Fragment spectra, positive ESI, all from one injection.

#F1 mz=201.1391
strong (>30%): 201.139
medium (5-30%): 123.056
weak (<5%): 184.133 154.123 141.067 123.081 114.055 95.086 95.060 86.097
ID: Ion formula probably C13H17N2+. A better scan would help confirm this. RT = 186 s

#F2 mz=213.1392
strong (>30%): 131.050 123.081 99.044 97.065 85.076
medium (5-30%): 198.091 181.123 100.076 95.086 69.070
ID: Fragments with one fitting formula: 95.086 C7H11+, 69.070 C5H9+. RT = 186 s

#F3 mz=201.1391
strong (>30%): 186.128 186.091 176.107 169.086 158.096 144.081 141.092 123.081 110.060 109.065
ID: Ion formula probably C13H17N2+. A better scan would help confirm this. Much of the strong signal is not assigned to this ion. RT = 186 s

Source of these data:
Organism: Homo sapiens
Acquired on: Q Exactive
Sample: material: tooth crown (enamel and dentin); treatment: hydrogen peroxide bleaching; method: C18 LC-MS/MS positive mode DDA, Q Exactive
Study: phase 3 300 human teeth samples
Tags: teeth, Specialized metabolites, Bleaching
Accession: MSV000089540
